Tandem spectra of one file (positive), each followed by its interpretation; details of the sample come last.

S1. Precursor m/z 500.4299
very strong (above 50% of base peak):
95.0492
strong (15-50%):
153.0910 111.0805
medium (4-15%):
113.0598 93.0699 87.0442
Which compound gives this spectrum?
Formula candidates: C29H58NO5+ 0.88. Under C29H58NO5+: main product ions: 153.0910 C9H13O2+, 113.0598 C6H9O2+, 111.0805 C7H11O+, 95.0492 C6H7O+, 93.0699 C7H9+, 87.0442 C4H7O2+. tR 6.3 min.

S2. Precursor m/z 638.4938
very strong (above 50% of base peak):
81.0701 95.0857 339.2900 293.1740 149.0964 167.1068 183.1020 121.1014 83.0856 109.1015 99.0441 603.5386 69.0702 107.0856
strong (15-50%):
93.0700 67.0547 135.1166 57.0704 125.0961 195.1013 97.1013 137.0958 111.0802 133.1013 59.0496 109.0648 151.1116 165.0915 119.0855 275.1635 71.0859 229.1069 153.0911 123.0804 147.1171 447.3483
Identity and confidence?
Small ions: 149.0964 C10H13O+, 147.1171 C11H15+, 135.1166 C10H15+, 119.0855 C9H11+, 109.1015 C8H13+, 107.0856 C8H11+, 97.1013 C7H13+, 95.0857 C7H11+, 93.0700 C7H9+, 83.0856 C6H11+, 81.0701 C6H9+, 71.0859 C5H11+, 69.0702 C5H9+, 67.0547 C5H7+, 59.0496 C3H7O+, 57.0704 C4H9+. tR 6.3 min.

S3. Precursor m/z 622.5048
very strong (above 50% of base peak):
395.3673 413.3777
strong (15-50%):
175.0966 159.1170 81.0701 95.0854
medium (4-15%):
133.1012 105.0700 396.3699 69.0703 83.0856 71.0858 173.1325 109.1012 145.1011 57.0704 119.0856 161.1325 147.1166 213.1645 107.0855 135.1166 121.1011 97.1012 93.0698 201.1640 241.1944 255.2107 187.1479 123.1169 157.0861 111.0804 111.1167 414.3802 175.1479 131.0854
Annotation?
Small ions: 173.1325 C13H17+, 161.1325 C12H17+, 159.1170 C12H15+, 147.1166 C11H15+, 145.1011 C11H13+, 135.1166 C10H15+, 131.0854 C10H11+, 123.1169 C9H15+, 119.0856 C9H11+, 111.1167 C8H15+, 109.1012 C8H13+, 107.0855 C8H11+, 105.0700 C8H9+, 97.1012 C7H13+, 95.0854 C7H11+, 93.0698 C7H9+, 83.0856 C6H11+, 81.0701 C6H9+, 71.0858 C5H11+, 69.0703 C5H9+, 57.0704 C4H9+. tR 6.3 min.

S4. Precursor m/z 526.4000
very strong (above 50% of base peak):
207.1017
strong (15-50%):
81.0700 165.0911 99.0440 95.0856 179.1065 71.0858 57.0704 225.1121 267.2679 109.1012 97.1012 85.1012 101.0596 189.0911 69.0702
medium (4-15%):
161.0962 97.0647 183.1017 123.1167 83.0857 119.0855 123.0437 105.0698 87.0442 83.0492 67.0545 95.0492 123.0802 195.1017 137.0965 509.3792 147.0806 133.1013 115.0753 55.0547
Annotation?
Small ions: 137.0965 C9H13O+, 123.1167 C9H15+, 119.0855 C9H11+, 109.1012 C8H13+, 105.0698 C8H9+, 97.1012 C7H13+, 95.0856 C7H11+, 87.0442 C4H7O2+, 85.1012 C6H13+, 83.0857 C6H11+, 81.0700 C6H9+, 71.0858 C5H11+, 69.0702 C5H9+, 67.0545 C5H7+, 57.0704 C4H9+, 55.0547 C4H7+. Formula candidates: C32H52N3O3+ 0.18. tR 6.3 min.

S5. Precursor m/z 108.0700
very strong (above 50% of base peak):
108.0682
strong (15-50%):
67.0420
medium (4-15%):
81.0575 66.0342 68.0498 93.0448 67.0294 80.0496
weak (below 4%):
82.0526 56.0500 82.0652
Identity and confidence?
Small ions: 93.0448 C5H5N2+, 80.0496 C5H6N+, 68.0498 C4H6N+, 67.0294 C3H3N2+, 66.0342 C4H4N+. tR 6.3 min.

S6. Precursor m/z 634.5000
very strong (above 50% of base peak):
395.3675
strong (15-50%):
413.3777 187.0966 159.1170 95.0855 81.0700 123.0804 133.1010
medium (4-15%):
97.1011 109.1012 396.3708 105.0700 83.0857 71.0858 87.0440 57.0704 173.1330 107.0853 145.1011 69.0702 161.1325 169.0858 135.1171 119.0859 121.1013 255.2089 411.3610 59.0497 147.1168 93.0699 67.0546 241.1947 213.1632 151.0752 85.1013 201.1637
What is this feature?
Small ions: 173.1330 C13H17+, 161.1325 C12H17+, 159.1170 C12H15+, 147.1168 C11H15+, 145.1011 C11H13+, 135.1171 C10H15+, 119.0859 C9H11+, 109.1012 C8H13+, 107.0853 C8H11+, 105.0700 C8H9+, 97.1011 C7H13+, 95.0855 C7H11+, 93.0699 C7H9+, 87.0440 C4H7O2+, 85.1013 C6H13+, 83.0857 C6H11+, 81.0700 C6H9+, 71.0858 C5H11+, 69.0702 C5H9+, 67.0546 C5H7+, 59.0497 C3H7O+, 57.0704 C4H9+. Formula candidates: C38H68NO6+ 0.24. tR 6.3 min.

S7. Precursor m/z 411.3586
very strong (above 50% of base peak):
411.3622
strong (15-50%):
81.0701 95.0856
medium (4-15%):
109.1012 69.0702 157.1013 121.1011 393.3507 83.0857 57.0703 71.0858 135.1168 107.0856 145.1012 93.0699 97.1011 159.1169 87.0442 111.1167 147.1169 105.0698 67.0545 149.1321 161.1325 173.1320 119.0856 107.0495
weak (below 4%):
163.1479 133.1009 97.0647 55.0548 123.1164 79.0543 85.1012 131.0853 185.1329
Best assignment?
C29H47O+; most likely C29H46O as [M+H]+. No structure assigned. Confidence 0.80. tR 6.3 min.
Chance of each structure: Stigmasta-3,5-dien-7-one, CCC(CCC(C)C1CCC2C3C(=O)C=C4C=CCCC4(C)C3CCC12C)C(C)C as [M+H]+ (0.32); CCC(CCC(C)C1CCC2C3C(=O)C=C4CC(O)CCC4(C)C3CCC12C)C(C)C as [M+H-H2O]+ (0.06); Stigmasta-4,6-dien-3-one, CCC(CCC(C)C1CCC2C3C=CC4=CC(=O)CCC4(C)C3CCC12C)C(C)C as [M+H]+ (0.04); something else (0.58)
Annotated peaks: 55.0548: C4H7+; 57.0703: C4H9+; 67.0545: C5H7+; 69.0702: C5H9+; 71.0858: C5H11+; 79.0543: C6H7+; 81.0701: C6H9+; 83.0857: C6H11+; 85.1012: C6H13+; 93.0699: C7H9+; 95.0856: C7H11+; 97.0647: C6H9O+; 97.1011: C7H13+; 105.0698: C8H9+; 107.0495: C7H7O+; 107.0856: C8H11+; 109.1012: C8H13+; 111.1167: C8H15+; 119.0856: C9H11+; 123.1164: C9H15+; 131.0853: C10H11+; 135.1168: C10H15+; 145.1012: C11H13+; 147.1169: C11H15+; 149.1321: C11H17+; 157.1013: C12H13+; 159.1169: C12H15+; 161.1325: C12H17+; 163.1479: C12H19+; 173.1320: C13H17+; 185.1329: C14H17+; 393.3507: C29H45+ (H2O lost); 411.3622: C29H47O+ precursor

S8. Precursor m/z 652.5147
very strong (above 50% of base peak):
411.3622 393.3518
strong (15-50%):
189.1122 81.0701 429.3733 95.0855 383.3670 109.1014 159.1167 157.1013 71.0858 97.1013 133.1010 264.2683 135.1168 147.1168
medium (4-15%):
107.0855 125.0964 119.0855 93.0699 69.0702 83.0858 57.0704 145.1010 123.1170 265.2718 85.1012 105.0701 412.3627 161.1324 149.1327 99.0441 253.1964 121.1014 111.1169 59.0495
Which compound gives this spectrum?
Best ion formula, uncertain: C38H70NO7+. A better scan would help confirm this. Confidence 0.61. tR 6.4 min.
Annotated peaks: 57.0704: C4H9+; 59.0495: C3H7O+; 69.0702: C5H9+; 71.0858: C5H11+; 81.0701: C6H9+; 83.0858: C6H11+; 85.1012: C6H13+; 93.0699: C7H9+; 95.0855: C7H11+; 97.1013: C7H13+; 99.0441: C5H7O2+; 105.0701: C8H9+; 107.0855: C8H11+; 109.1014: C8H13+; 111.1169: C8H15+; 119.0855: C9H11+; 123.1170: C9H15+; 135.1168: C10H15+; 145.1010: C11H13+; 147.1168: C11H15+; 149.1327: C11H17+; 157.1013: C12H13+; 159.1167: C12H15+; 161.1324: C12H17+; 189.1122: C9H17O4+; 253.1964: C19H25+; 264.2683: C18H34N+; 383.3670: C28H47+; 429.3733: C29H49O2+

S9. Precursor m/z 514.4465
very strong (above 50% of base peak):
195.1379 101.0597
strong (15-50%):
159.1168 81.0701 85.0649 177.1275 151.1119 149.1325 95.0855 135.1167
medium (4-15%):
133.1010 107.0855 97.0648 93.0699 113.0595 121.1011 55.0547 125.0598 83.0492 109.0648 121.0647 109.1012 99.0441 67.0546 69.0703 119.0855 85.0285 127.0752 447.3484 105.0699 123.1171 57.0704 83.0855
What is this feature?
Formula candidates: C30H60NO5+ 0.82. Under C30H60NO5+: assigned ions: 195.1379 C12H19O2+, 177.1275 C12H17O+, 159.1168 C12H15+, 151.1119 C10H15O+, 149.1325 C11H17+, 135.1167 C10H15+, 127.0752 C7H11O2+, 125.0598 C7H9O2+, 123.1171 C9H15+, 121.0647 C8H9O+, 119.0855 C9H11+, 113.0595 C6H9O2+, 109.1012 C8H13+, 109.0648 C7H9O+, 107.0855 C8H11+, 105.0699 C8H9+, 101.0597 C5H9O2+, 99.0441 C5H7O2+, 97.0648 C6H9O+, 95.0855 C7H11+, 93.0699 C7H9+, 85.0649 C5H9O+, 85.0285 C4H5O2+, 83.0855 C6H11+, 83.0492 C5H7O+, 81.0701 C6H9+, 69.0703 C5H9+, 67.0546 C5H7+, 57.0704 C4H9+, 55.0547 C4H7+. tR 6.4 min.

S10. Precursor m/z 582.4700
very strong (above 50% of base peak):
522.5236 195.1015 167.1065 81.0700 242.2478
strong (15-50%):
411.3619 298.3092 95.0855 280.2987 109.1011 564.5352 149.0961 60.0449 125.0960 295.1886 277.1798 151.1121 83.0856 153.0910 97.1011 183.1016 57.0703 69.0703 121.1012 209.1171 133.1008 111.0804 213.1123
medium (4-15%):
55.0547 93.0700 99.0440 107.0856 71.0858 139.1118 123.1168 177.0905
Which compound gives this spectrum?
Small ions: 151.1121 C10H15O+, 123.1168 C9H15+, 109.1011 C8H13+, 107.0856 C8H11+, 97.1011 C7H13+, 95.0855 C7H11+, 93.0700 C7H9+, 83.0856 C6H11+, 81.0700 C6H9+, 71.0858 C5H11+, 69.0703 C5H9+, 60.0449 C2H6NO+, 57.0703 C4H9+, 55.0547 C4H7+. tR 6.4 min.

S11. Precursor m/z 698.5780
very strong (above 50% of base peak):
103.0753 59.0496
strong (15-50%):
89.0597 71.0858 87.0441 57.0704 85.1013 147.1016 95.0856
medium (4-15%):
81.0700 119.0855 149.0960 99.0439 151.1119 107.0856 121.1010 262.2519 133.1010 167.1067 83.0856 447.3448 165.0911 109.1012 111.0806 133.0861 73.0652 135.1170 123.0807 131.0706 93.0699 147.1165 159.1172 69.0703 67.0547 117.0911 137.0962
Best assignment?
Best ion formula, uncertain: C37H80NO10+. Confidence 0.67. tR 6.4 min.
Chance of each structure for C37H76O10 [M+NH4]+: CCCCCCCCCCCCCCCCCCOCCOCCOCCOCCOCCOCCOCCOCCOCCOC (0.38); something else (0.62)
Annotated peaks: 57.0704: C4H9+; 59.0496: C3H7O+; 67.0547: C5H7+; 69.0703: C5H9+; 71.0858: C5H11+; 73.0652: C4H9O+; 81.0700: C6H9+; 83.0856: C6H11+; 85.1013: C6H13+; 87.0441: C4H7O2+; 93.0699: C7H9+; 95.0856: C7H11+; 99.0439: C5H7O2+; 103.0753: C5H11O2+; 107.0856: C8H11+; 109.1012: C8H13+; 111.0806: C7H11O+; 117.0911: C6H13O2+; 119.0855: C9H11+; 131.0706: C6H11O3+; 135.1170: C10H15+; 137.0962: C9H13O+; 147.1016: C7H15O3+; 147.1165: C11H15+; 149.0960: C10H13O+; 151.1119: C10H15O+; 159.1172: C12H15+; 165.0911: C10H13O2+; 167.1067: C10H15O2+; 262.2519: C18H32N+

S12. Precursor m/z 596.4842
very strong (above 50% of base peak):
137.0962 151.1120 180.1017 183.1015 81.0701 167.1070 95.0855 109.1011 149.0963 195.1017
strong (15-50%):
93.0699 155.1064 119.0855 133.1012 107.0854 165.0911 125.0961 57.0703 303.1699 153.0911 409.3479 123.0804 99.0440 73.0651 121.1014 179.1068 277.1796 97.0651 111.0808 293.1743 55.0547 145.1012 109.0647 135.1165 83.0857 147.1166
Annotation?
Small ions: 151.1120 C10H15O+, 149.0963 C10H13O+, 147.1166 C11H15+, 145.1012 C11H13+, 135.1165 C10H15+, 119.0855 C9H11+, 111.0808 C7H11O+, 109.1011 C8H13+, 107.0854 C8H11+, 97.0651 C6H9O+, 95.0855 C7H11+, 93.0699 C7H9+, 83.0857 C6H11+, 81.0701 C6H9+, 73.0651 C4H9O+, 57.0703 C4H9+, 55.0547 C4H7+. Formula candidates: C35H66NO6+ 0.16. tR 6.4 min.

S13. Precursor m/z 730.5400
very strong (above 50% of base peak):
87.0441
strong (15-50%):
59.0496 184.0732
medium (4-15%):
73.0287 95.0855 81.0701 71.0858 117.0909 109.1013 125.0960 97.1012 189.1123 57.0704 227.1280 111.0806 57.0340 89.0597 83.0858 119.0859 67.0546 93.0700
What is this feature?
Small ions: 119.0859 C9H11+, 109.1013 C8H13+, 97.1012 C7H13+, 95.0855 C7H11+, 89.0597 C4H9O2+, 87.0441 C4H7O2+, 83.0858 C6H11+, 81.0701 C6H9+, 73.0287 C3H5O2+, 71.0858 C5H11+, 59.0496 C3H7O+, 57.0704 C4H9+, 57.0340 C3H5O+. Formula candidates: C40H77NO8P+ 0.23. tR 6.4 min.

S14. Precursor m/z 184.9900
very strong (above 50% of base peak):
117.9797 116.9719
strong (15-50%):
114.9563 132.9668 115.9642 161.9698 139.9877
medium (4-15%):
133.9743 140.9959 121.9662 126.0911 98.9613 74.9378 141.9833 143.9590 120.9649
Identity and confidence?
Likely inorganic or metal-containing ion. Confidence 0.80. tR 6.4 min.

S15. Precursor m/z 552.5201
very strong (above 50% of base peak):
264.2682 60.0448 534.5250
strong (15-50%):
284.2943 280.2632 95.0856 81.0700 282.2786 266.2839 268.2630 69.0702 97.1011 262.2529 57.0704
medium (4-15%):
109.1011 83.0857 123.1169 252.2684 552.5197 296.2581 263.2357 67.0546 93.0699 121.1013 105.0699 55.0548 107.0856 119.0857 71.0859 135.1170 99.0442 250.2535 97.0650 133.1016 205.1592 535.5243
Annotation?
Small ions: 135.1170 C10H15+, 123.1169 C9H15+, 119.0857 C9H11+, 109.1011 C8H13+, 107.0856 C8H11+, 105.0699 C8H9+, 97.1011 C7H13+, 97.0650 C6H9O+, 95.0856 C7H11+, 93.0699 C7H9+, 83.0857 C6H11+, 81.0700 C6H9+, 71.0859 C5H11+, 69.0702 C5H9+, 67.0546 C5H7+, 60.0448 C2H6NO+, 57.0704 C4H9+, 55.0548 C4H7+. tR 6.4 min.

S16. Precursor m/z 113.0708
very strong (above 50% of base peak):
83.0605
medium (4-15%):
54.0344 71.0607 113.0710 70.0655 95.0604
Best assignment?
C5H9N2O+; most likely C5H8N2O as [M+H]+. No structure assigned. Confidence 0.76. tR 6.4 min.
Annotated peaks: 54.0344: C3H4N+ (C2H5NO lost); 70.0655: C4H8N+ (HNCO lost); 71.0607: C3H7N2+ (C2H2O lost); 83.0605: C4H7N2+ (CH2O lost); 95.0604: C5H7N2+ (H2O lost); 113.0710: C5H9N2O+ precursor

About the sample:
Source: Homo sapiens
Acquired on: Q Exactive
Extract: ethanol-water (9:1)
Clinical group: healthy
Material: anal region
Method: C18 positive ESI, Q Exactive
Data set: Amerindians UrbanizationGradient
Repository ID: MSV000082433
